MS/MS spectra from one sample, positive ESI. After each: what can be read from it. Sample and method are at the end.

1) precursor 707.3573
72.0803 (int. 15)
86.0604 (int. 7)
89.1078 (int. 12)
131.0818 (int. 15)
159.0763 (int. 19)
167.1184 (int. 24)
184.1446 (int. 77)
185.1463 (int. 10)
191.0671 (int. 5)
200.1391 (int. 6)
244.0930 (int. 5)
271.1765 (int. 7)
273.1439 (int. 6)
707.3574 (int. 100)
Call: By mass alone: 167.1184 C9H15N2O+, 159.0763 C6H11N2O3+, 89.1078 C4H13N2+, 86.0604 C4H8NO+, 72.0803 C4H10N+. Retention 2.0 min.

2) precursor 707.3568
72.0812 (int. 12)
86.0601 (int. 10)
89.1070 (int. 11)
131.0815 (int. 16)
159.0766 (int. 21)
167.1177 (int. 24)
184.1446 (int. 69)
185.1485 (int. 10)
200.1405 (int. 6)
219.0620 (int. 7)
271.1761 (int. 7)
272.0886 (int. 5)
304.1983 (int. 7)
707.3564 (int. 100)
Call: By mass alone: 167.1177 C9H15N2O+, 159.0766 C6H11N2O3+, 89.1070 C4H13N2+, 86.0601 C4H8NO+, 72.0812 C4H10N+. Retention 2.0 min.

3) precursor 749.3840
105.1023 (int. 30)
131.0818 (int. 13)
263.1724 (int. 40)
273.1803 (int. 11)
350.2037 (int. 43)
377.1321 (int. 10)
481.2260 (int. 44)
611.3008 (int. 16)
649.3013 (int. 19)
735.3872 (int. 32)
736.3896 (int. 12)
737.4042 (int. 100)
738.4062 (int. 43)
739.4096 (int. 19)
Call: By mass alone: 105.1023 C4H13N2O+. Retention 2.0 min.

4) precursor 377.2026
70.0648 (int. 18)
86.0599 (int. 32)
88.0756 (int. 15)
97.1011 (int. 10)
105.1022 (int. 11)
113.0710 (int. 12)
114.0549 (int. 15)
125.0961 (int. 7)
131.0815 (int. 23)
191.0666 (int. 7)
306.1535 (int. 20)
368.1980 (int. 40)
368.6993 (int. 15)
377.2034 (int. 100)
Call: By mass alone: 125.0961 C8H13O+, 114.0549 C5H8NO2+, 113.0710 C5H9N2O+, 105.1022 C4H13N2O+, 97.1011 C7H13+, 88.0756 C4H10NO+, 86.0599 C4H8NO+, 70.0648 C4H8N+. Possible markers: 70.0648 (proline immonium). Retention 2.0 min.

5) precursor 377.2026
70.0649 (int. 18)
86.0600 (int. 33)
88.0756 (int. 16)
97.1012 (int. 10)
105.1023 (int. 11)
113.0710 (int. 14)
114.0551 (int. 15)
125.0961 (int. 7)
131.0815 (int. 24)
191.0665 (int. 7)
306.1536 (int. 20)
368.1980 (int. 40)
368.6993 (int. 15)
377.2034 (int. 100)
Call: By mass alone: 125.0961 C8H13O+, 114.0551 C5H8NO2+, 113.0710 C5H9N2O+, 105.1023 C4H13N2O+, 97.1012 C7H13+, 88.0756 C4H10NO+, 86.0600 C4H8NO+, 70.0649 C4H8N+. Possible markers: 70.0649 (proline immonium). Retention 2.1 min.

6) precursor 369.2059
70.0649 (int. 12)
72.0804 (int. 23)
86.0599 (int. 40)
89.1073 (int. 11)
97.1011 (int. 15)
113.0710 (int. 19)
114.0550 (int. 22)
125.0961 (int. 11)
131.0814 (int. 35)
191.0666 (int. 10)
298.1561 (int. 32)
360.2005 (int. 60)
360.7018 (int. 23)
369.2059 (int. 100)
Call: By mass alone: 125.0961 C8H13O+, 114.0550 C5H8NO2+, 113.0710 C5H9N2O+, 97.1011 C7H13+, 89.1073 C4H13N2+, 86.0599 C4H8NO+, 72.0804 C4H10N+, 70.0649 C4H8N+. Possible markers: 70.0649 (proline immonium). Retention 2.1 min.

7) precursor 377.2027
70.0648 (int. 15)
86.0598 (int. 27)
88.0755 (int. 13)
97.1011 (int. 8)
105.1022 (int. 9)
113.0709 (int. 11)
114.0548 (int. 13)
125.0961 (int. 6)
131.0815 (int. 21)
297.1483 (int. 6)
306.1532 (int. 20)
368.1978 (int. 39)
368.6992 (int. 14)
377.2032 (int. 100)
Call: By mass alone: 125.0961 C8H13O+, 114.0548 C5H8NO2+, 113.0709 C5H9N2O+, 105.1022 C4H13N2O+, 97.1011 C7H13+, 88.0755 C4H10NO+, 86.0598 C4H8NO+, 70.0648 C4H8N+. Possible markers: 70.0648 (proline immonium). Retention 2.1 min.

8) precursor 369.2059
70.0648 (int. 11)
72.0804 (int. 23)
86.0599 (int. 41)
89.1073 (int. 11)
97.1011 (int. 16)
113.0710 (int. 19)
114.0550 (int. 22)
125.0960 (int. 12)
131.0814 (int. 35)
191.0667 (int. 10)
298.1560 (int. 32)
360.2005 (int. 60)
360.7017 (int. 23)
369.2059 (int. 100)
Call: By mass alone: 125.0960 C8H13O+, 114.0550 C5H8NO2+, 113.0710 C5H9N2O+, 97.1011 C7H13+, 89.1073 C4H13N2+, 86.0599 C4H8NO+, 72.0804 C4H10N+, 70.0648 C4H8N+. Possible markers: 70.0648 (proline immonium). Retention 2.1 min.

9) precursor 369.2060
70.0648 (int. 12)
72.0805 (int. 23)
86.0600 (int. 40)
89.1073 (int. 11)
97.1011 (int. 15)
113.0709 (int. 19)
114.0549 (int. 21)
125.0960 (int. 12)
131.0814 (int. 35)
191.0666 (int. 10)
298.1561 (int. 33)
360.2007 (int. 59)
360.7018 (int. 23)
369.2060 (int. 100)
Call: By mass alone: 125.0960 C8H13O+, 114.0549 C5H8NO2+, 113.0709 C5H9N2O+, 97.1011 C7H13+, 89.1073 C4H13N2+, 86.0600 C4H8NO+, 72.0805 C4H10N+, 70.0648 C4H8N+. Possible markers: 70.0648 (proline immonium). Retention 2.1 min.

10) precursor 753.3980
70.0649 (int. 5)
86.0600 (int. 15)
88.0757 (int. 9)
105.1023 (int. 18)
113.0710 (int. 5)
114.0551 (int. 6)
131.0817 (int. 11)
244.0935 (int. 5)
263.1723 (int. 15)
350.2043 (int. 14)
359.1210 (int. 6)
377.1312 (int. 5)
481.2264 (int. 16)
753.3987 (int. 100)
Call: By mass alone: 114.0551 C5H8NO2+, 113.0710 C5H9N2O+, 105.1023 C4H13N2O+, 88.0757 C4H10NO+, 86.0600 C4H8NO+, 70.0649 C4H8N+. Possible markers: 70.0649 (proline immonium). Retention 2.2 min.

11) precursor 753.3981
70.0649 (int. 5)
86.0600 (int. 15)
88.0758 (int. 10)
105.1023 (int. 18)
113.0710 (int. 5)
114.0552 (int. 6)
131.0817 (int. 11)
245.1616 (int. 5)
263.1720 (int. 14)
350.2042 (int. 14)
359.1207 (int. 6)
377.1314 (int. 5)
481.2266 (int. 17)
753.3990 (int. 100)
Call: By mass alone: 114.0552 C5H8NO2+, 113.0710 C5H9N2O+, 105.1023 C4H13N2O+, 88.0758 C4H10NO+, 86.0600 C4H8NO+, 70.0649 C4H8N+. Possible markers: 70.0649 (proline immonium). Retention 2.2 min.

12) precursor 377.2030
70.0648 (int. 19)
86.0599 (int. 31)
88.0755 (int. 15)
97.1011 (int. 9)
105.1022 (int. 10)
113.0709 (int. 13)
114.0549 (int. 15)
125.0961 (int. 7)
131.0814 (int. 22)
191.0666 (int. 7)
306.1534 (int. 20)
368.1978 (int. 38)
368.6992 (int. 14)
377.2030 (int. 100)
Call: By mass alone: 125.0961 C8H13O+, 114.0549 C5H8NO2+, 113.0709 C5H9N2O+, 105.1022 C4H13N2O+, 97.1011 C7H13+, 88.0755 C4H10NO+, 86.0599 C4H8NO+, 70.0648 C4H8N+. Possible markers: 70.0648 (proline immonium). Retention 2.3 min.

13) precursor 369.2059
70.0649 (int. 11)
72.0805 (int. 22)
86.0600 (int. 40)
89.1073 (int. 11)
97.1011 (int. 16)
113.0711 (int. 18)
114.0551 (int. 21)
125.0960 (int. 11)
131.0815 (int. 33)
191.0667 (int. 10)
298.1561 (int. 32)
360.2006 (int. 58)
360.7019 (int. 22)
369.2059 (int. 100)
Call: By mass alone: 125.0960 C8H13O+, 114.0551 C5H8NO2+, 113.0711 C5H9N2O+, 97.1011 C7H13+, 89.1073 C4H13N2+, 86.0600 C4H8NO+, 72.0805 C4H10N+, 70.0649 C4H8N+. Possible markers: 70.0649 (proline immonium). Retention 2.3 min.

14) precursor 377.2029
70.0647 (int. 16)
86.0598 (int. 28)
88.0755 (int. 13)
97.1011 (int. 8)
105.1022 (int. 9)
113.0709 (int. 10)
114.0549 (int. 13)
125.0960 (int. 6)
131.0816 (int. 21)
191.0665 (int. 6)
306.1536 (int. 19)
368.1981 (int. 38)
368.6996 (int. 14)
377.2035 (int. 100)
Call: By mass alone: 125.0960 C8H13O+, 114.0549 C5H8NO2+, 113.0709 C5H9N2O+, 105.1022 C4H13N2O+, 97.1011 C7H13+, 88.0755 C4H10NO+, 86.0598 C4H8NO+, 70.0647 C4H8N+. Possible markers: 70.0647 (proline immonium). Retention 2.3 min.

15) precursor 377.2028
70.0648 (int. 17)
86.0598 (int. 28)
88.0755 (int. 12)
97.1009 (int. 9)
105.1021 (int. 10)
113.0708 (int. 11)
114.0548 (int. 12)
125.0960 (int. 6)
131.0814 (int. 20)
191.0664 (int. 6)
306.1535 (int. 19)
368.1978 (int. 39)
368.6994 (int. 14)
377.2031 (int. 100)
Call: By mass alone: 125.0960 C8H13O+, 114.0548 C5H8NO2+, 113.0708 C5H9N2O+, 105.1021 C4H13N2O+, 97.1009 C7H13+, 88.0755 C4H10NO+, 86.0598 C4H8NO+, 70.0648 C4H8N+. Possible markers: 70.0648 (proline immonium). Retention 2.3 min.

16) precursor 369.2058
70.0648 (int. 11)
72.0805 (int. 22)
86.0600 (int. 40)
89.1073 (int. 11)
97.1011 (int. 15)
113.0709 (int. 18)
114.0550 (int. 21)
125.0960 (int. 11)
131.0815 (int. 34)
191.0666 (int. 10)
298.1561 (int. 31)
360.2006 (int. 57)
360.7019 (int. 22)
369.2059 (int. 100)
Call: By mass alone: 125.0960 C8H13O+, 114.0550 C5H8NO2+, 113.0709 C5H9N2O+, 97.1011 C7H13+, 89.1073 C4H13N2+, 86.0600 C4H8NO+, 72.0805 C4H10N+, 70.0648 C4H8N+. Possible markers: 70.0648 (proline immonium). Retention 2.4 min.

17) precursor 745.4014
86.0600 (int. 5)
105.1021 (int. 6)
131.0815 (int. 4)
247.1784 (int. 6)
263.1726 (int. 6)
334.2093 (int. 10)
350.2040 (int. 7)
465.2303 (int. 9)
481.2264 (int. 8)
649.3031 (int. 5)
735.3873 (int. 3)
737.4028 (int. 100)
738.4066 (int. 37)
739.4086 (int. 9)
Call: By mass alone: 105.1021 C4H13N2O+, 86.0600 C4H8NO+. Retention 2.4 min.

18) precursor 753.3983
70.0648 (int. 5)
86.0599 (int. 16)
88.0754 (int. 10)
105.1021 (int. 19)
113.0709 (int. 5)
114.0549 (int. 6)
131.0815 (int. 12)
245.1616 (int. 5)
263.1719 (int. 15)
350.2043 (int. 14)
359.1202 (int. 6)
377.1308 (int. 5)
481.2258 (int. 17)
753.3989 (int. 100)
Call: By mass alone: 114.0549 C5H8NO2+, 113.0709 C5H9N2O+, 105.1021 C4H13N2O+, 88.0754 C4H10NO+, 86.0599 C4H8NO+, 70.0648 C4H8N+. Possible markers: 70.0648 (proline immonium). Retention 2.4 min.

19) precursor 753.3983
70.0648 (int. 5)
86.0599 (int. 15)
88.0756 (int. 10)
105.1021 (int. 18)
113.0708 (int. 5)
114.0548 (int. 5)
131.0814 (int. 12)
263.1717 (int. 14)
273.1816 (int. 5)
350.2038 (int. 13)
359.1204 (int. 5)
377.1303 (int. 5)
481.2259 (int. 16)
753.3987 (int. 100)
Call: By mass alone: 114.0548 C5H8NO2+, 113.0708 C5H9N2O+, 105.1021 C4H13N2O+, 88.0756 C4H10NO+, 86.0599 C4H8NO+, 70.0648 C4H8N+. Possible markers: 70.0648 (proline immonium). Retention 2.5 min.

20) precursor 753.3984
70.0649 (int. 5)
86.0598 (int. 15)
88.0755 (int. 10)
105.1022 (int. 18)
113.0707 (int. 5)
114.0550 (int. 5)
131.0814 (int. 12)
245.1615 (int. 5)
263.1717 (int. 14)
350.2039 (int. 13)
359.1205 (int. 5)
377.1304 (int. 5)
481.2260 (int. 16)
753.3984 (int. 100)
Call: By mass alone: 114.0550 C5H8NO2+, 113.0707 C5H9N2O+, 105.1022 C4H13N2O+, 88.0755 C4H10NO+, 86.0598 C4H8NO+, 70.0649 C4H8N+. Possible markers: 70.0649 (proline immonium). Retention 2.5 min.

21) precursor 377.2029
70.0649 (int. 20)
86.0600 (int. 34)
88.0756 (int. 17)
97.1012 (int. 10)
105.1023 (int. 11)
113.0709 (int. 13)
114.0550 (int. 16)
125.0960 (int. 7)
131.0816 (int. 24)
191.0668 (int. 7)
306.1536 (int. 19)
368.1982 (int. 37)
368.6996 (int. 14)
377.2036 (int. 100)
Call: By mass alone: 125.0960 C8H13O+, 114.0550 C5H8NO2+, 113.0709 C5H9N2O+, 105.1023 C4H13N2O+, 97.1012 C7H13+, 88.0756 C4H10NO+, 86.0600 C4H8NO+, 70.0649 C4H8N+. Possible markers: 70.0649 (proline immonium). Retention 2.5 min.

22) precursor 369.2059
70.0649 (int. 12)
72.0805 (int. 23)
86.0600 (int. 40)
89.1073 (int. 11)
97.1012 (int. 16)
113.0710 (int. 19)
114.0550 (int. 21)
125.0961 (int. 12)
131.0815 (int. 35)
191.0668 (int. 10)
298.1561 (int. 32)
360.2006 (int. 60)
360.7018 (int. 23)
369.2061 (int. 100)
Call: By mass alone: 125.0961 C8H13O+, 114.0550 C5H8NO2+, 113.0710 C5H9N2O+, 97.1012 C7H13+, 89.1073 C4H13N2+, 86.0600 C4H8NO+, 72.0805 C4H10N+, 70.0649 C4H8N+. Possible markers: 70.0649 (proline immonium). Retention 2.6 min.

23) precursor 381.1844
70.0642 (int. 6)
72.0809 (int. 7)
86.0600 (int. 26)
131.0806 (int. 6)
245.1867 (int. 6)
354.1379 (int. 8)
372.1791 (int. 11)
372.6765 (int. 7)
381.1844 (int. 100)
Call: By mass alone: 86.0600 C4H8NO+, 72.0809 C4H10N+. Retention 2.6 min.

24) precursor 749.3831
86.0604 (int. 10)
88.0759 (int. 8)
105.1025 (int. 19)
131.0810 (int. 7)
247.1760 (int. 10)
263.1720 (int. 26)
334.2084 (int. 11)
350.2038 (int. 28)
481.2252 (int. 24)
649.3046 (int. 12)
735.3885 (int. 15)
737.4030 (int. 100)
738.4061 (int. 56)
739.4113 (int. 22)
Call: By mass alone: 105.1025 C4H13N2O+, 88.0759 C4H10NO+, 86.0604 C4H8NO+. Retention 2.6 min.

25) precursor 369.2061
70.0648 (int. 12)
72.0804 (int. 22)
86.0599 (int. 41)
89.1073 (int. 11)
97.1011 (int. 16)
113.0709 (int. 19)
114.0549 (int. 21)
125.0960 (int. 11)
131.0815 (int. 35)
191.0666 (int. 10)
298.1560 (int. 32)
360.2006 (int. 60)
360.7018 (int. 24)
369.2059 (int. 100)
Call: By mass alone: 125.0960 C8H13O+, 114.0549 C5H8NO2+, 113.0709 C5H9N2O+, 97.1011 C7H13+, 89.1073 C4H13N2+, 86.0599 C4H8NO+, 72.0804 C4H10N+, 70.0648 C4H8N+. Possible markers: 70.0648 (proline immonium). Retention 2.6 min.

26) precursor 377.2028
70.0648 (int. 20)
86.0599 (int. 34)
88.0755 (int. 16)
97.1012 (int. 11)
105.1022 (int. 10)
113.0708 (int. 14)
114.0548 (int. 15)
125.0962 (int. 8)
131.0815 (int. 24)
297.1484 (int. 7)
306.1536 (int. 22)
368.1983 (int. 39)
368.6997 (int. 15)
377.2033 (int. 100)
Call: By mass alone: 125.0962 C8H13O+, 114.0548 C5H8NO2+, 113.0708 C5H9N2O+, 105.1022 C4H13N2O+, 97.1012 C7H13+, 88.0755 C4H10NO+, 86.0599 C4H8NO+, 70.0648 C4H8N+. Possible markers: 70.0648 (proline immonium). Retention 2.6 min.

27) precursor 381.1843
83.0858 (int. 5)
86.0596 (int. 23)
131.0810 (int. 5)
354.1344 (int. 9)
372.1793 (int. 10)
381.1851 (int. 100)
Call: By mass alone: 86.0596 C4H8NO+, 83.0858 C6H11+. Retention 2.6 min.

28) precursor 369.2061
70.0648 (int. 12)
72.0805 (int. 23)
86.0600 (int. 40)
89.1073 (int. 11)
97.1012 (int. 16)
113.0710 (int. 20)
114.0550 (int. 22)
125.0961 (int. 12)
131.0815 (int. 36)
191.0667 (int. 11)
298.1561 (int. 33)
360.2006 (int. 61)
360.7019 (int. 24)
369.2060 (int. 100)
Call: By mass alone: 125.0961 C8H13O+, 114.0550 C5H8NO2+, 113.0710 C5H9N2O+, 97.1012 C7H13+, 89.1073 C4H13N2+, 86.0600 C4H8NO+, 72.0805 C4H10N+, 70.0648 C4H8N+. Possible markers: 70.0648 (proline immonium). Retention 2.6 min.

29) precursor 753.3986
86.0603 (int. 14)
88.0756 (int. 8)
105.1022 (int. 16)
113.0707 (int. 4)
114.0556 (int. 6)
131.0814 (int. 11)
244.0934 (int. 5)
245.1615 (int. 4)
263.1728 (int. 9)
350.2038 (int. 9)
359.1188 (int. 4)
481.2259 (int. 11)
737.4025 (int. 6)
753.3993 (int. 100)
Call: By mass alone: 113.0707 C5H9N2O+, 105.1022 C4H13N2O+, 88.0756 C4H10NO+, 86.0603 C4H8NO+. Retention 2.7 min.

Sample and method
Species: Burkholderia cenocepacia
MS platform: impact II
Run details: medium: M9 minimal medium; genotype: hmgA mutant (pyomelanin-producing); strain: K56-2; method: positive mode, impact II
Title: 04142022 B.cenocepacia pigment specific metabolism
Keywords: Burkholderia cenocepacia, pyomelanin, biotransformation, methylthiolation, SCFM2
